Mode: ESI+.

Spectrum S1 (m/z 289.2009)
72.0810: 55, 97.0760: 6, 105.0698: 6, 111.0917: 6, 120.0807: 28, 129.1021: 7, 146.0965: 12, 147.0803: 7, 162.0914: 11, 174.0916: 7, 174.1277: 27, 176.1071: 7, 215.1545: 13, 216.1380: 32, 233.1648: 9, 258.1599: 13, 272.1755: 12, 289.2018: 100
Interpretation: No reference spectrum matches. Formula candidates: C16H25N4O+ (100% of fragment height). If right, neutral C16H24N4O, [M+H]+. Precursor loses NH3 to 272.1755, CH5N to 258.1599. Small ions: 174.1277 C12H16N+, 146.0965 C10H12N+, 120.0807 C8H10N+, 111.0917 C6H11N2+, 72.0810 C4H10N+. Commonly read as 120.0807 (phenylalanine immonium), though other structures fit. Observed at 8.6 min.

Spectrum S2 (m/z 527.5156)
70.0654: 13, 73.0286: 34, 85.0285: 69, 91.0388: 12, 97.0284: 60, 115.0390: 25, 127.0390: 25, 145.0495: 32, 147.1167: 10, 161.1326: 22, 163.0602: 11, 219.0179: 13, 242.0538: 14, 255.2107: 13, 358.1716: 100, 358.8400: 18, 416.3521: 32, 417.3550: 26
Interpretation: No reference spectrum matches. Formula: undetermined. Small ions: 127.0390 C6H7O3+, 115.0390 C5H7O3+, 97.0284 C5H5O2+, 85.0285 C4H5O2+, 73.0286 C3H5O2+. Observed at 8.6 min.

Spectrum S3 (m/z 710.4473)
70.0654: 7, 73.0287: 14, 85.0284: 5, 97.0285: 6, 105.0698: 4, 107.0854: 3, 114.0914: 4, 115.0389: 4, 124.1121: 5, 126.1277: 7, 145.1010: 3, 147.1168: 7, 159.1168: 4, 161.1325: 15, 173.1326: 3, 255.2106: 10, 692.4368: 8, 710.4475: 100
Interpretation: Tentatively CC1CCC2(NC1)OC1CC3C4CCC5CC(OC6OC(CO)C(OC7OCC(O)C(O)C7O)C(O)C6O)CCC5(C)C4CCC3(C)C1C2C or a related isomer (C38H63NO11, [M+H]+). Confidence 0.51. Observed at 8.6 min.
Possible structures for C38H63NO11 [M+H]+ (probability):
  0.33 CC1CCC2(NC1)OC1CC3C4CCC5CC(OC6OC(CO)C(OC7OCC(O)C(O)C7O)C(O)C6O)CCC5(C)C4CCC3(C)C1C2C
  0.04 CC1CCC2(NC1)OC1CC3C4CCC5CC(OC6OC(CO)C(O)C(OC7OCC(O)C(O)C7O)C6O)CCC5(C)C4CCC3(C)C1C2C
  0.03 CC1CCC2(NC1)OC1CC3C4CCC5CC(OC6OC(COC7OCC(O)C(O)C7O)C(O)C(O)C6O)CCC5(C)C4CCC3(C)C1C2C
  0.60 other

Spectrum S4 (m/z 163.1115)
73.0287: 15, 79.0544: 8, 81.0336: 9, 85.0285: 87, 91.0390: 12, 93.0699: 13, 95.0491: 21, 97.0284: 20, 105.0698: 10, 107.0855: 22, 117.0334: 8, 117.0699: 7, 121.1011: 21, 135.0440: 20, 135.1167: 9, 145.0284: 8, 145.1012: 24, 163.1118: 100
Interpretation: Assigned ions: 145.1012 C11H13+, 121.1011 C9H13+, 107.0855 C8H11+, 105.0698 C8H9+, 95.0491 C6H7O+, 93.0699 C7H9+. The ion is C11H15O+. Observed at 8.6 min.

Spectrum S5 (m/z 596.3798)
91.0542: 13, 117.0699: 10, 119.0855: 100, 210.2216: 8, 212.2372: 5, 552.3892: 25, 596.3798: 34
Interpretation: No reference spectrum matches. Formula candidates: C32H54NO9+ (97% of fragment height). Precursor loses CO2 to 552.3892. Small ions: 119.0855 C9H11+, 117.0699 C9H9+, 91.0542 C7H7+. Observed at 9.0 min.

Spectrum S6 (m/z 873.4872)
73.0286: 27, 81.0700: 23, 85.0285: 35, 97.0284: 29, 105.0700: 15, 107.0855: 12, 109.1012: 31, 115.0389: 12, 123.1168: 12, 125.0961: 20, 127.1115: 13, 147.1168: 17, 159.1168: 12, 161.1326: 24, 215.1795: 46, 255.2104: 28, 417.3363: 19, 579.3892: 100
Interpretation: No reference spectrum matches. Formula: undetermined. Small ions: 161.1326 C12H17+, 109.1012 C8H13+, 97.0284 C5H5O2+, 85.0285 C4H5O2+, 73.0286 C3H5O2+. Observed at 8.7 min.

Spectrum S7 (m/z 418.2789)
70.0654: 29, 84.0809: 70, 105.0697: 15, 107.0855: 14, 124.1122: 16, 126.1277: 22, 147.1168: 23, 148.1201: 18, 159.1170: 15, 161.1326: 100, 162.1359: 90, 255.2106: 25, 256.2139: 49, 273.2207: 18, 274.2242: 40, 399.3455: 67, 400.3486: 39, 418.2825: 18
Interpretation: Best ion formula, uncertain: C21H40NO7+. A better scan would help confirm this. Confidence 0.57. Observed at 8.6 min.

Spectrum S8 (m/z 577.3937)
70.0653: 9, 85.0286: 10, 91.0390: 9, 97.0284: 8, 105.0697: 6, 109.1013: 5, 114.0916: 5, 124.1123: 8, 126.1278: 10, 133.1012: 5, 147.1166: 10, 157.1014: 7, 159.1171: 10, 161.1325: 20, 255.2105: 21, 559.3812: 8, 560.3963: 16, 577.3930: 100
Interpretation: C33H54NO7+; most likely C33H53NO7 as [M+H]+. No structure assigned. The selected precursor is its M+1 isotope peak. Confidence 0.83. Observed at 8.6 min.

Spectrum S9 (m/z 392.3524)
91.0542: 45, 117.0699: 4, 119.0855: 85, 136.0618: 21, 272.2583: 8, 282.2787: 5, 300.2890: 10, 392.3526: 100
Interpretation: Best ion formula, uncertain: C25H46NO2+. Confidence 0.57. Observed at 9.1 min.

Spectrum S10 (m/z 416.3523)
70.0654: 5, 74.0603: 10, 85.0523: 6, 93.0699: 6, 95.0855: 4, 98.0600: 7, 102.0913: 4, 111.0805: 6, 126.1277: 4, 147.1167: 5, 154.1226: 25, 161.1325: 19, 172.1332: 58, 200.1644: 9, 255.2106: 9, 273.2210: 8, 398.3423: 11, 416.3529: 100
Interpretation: [M+H]+ of C27H45NO2, probably Tomatidine, CC1CCC2(NC1)OC1CC3C4CCC5CC(O)CCC5(C)C4CCC3(C)C1C2C. Class: Steroids and steroid derivatives. Confidence 0.83. Observed at 8.8 min.
Possible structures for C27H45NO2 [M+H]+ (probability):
  0.83 Tomatidine, CC1CCC2(NC1)OC1CC3C4CCC5CC(O)CCC5(C)C4CCC3(C)C1C2C
  0.17 other

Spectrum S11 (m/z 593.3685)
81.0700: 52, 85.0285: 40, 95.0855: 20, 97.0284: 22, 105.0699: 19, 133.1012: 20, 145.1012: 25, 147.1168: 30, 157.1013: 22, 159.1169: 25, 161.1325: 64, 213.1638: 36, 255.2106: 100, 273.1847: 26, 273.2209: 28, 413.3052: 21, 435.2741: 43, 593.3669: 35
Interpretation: C33H53O9+; most likely C33H52O9 as [M+H]+. No structure assigned. Confidence 0.71. Observed at 8.8 min.

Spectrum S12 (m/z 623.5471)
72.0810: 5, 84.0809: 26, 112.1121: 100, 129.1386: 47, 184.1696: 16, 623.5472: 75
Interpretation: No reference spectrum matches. Formula candidates: C36H71N4O4+ (100% of fragment height). Small ions: 129.1386 C7H17N2+, 112.1121 C7H14N+, 84.0809 C5H10N+, 72.0810 C4H10N+. Commonly read as 84.0809 (lysine or pipecolate immonium), though other structures fit. Observed at 8.8 min.

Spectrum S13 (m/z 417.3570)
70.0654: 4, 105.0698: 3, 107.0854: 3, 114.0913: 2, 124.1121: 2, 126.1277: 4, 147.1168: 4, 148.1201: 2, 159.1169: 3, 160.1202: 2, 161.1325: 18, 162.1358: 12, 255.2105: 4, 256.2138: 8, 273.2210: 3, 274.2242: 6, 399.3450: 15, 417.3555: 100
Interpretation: [M+H]+ of C27H45NO2; best candidate, uncertain: Tomatidine, CC1CCC2(NC1)OC1CC3C4CCC5CC(O)CCC5(C)C4CCC3(C)C1C2C. The selected precursor is its M+1 isotope peak. Confidence 0.52. Observed at 8.5 min.

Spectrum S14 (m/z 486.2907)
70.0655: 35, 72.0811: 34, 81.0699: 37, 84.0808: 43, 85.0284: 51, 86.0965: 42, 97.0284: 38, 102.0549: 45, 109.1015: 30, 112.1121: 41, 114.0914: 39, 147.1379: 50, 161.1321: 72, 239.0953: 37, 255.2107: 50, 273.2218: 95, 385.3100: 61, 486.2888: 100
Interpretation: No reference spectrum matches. Formula: undetermined. Small ions: 161.1321 C12H17+, 147.1379 C8H19O2+, 102.0549 C4H8NO2+, 85.0284 C4H5O2+, 84.0808 C5H10N+. Commonly read as 84.0808 (lysine or pipecolate immonium), though other structures fit. Observed at 8.9 min.

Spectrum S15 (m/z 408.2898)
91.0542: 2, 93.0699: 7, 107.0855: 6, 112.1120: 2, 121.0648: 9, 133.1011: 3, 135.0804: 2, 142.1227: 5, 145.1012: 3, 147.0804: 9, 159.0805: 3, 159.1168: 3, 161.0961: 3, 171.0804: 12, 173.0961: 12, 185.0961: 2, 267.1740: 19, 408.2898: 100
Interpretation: Fragments: 267.1740 C19H23O+, 173.0961 C12H13O+, 171.0804 C12H11O+. C27H38NO2+; most likely C27H37NO2 as [M+H]+. No structure assigned. Confidence 0.87. Observed at 8.8 min.

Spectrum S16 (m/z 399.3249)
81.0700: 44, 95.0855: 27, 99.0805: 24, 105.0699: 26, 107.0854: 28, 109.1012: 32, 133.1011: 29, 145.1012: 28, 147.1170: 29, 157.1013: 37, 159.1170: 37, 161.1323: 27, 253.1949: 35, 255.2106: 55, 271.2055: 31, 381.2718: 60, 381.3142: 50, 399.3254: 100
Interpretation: Assigned ions: 381.3142 C27H41O+, 255.2106 C19H27+. The ion is C27H43O2+. Confidence 1.00. Observed at 8.7 min.

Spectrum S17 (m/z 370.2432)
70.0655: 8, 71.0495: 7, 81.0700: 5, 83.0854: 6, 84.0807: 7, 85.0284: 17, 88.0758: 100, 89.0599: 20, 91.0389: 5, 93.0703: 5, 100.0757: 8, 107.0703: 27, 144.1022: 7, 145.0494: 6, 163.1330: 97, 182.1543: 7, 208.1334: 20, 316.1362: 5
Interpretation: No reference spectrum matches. Formula candidates: C16H36NO8+ (88% of fragment height). If C16H36NO8+: fragments: 163.1330 C8H19O3+, 107.0703 C4H11O3+, 89.0599 C4H9O2+, 85.0284 C4H5O2+. Observed at 8.5 min.

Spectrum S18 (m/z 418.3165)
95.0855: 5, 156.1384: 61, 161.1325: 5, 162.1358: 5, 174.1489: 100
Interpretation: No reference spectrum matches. Formula candidates: C22H44NO6+ (79% of fragment height). If right, neutral C22H43NO6, [M+H]+. If C22H44NO6+: fragments: 174.1489 C9H20NO2+, 161.1325 C12H17+, 156.1384 C9H18NO+. Observed at 9.1 min.

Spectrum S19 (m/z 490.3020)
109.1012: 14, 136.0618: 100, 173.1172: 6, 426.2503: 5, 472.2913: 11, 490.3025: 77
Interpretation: C25H40N5O5+; most likely C25H39N5O5 as [M+H]+. No structure assigned. Confidence 0.79. Observed at 9.1 min.

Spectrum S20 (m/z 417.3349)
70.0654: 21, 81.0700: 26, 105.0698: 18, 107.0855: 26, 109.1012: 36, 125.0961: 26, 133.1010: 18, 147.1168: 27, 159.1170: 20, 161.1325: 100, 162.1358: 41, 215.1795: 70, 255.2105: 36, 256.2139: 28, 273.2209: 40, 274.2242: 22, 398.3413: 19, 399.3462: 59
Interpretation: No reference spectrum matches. Formula: undetermined. Small ions: 161.1325 C12H17+, 147.1168 C11H15+, 109.1012 C8H13+, 107.0855 C8H11+, 81.0700 C6H9+. Observed at 8.7 min.

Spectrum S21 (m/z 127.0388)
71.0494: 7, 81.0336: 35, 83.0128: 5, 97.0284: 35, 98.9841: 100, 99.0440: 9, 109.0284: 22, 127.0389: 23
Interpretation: The ion is C6H7O3+. May be an in-source fragment. Observed at 8.6 min.

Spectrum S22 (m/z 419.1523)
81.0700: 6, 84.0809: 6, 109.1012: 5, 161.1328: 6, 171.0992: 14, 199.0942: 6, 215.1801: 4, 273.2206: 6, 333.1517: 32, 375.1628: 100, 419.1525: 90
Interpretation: C16H28NaO11+; most likely C16H28O11 as [M+Na]+. No structure assigned. Confidence 0.78. Observed at 8.8 min.

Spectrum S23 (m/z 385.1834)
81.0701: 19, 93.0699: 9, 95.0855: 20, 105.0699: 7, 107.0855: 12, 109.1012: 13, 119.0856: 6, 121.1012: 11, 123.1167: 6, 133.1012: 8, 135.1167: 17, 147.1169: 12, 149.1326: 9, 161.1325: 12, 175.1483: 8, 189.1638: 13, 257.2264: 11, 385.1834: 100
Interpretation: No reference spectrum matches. Formula candidates: C17H30NaO8+ (95% of fragment height). Small ions: 147.1169 C11H15+, 135.1167 C10H15+, 109.1012 C8H13+, 95.0855 C7H11+, 81.0701 C6H9+. Observed at 8.9 min.

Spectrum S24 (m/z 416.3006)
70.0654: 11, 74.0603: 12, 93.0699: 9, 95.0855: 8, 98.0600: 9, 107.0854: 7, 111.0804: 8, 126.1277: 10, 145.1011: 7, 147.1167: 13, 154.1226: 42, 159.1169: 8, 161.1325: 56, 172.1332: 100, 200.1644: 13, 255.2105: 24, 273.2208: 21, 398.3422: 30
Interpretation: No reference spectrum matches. Formula candidates: C22H42NO6+ (93% of fragment height). Small ions: 172.1332 C9H18NO2+, 161.1325 C12H17+, 154.1226 C9H16NO+, 147.1167 C11H15+, 74.0603 C3H8NO+. Observed at 8.9 min.

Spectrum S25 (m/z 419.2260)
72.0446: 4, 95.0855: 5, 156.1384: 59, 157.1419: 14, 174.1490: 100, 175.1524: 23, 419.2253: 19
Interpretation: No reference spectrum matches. Formula: undetermined. Small ions: 174.1490 C9H20NO2+, 156.1384 C9H18NO+, 95.0855 C7H11+. Observed at 9.0 min.

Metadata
Organism: Solanum lycopersicum
Instrument: Q Exactive
Material: Seedling
Time: 1 days post planting
Extract: methanol-water (1:1)
Method: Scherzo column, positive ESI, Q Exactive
Project: Tomato Endophyte Positive Mode
MassIVE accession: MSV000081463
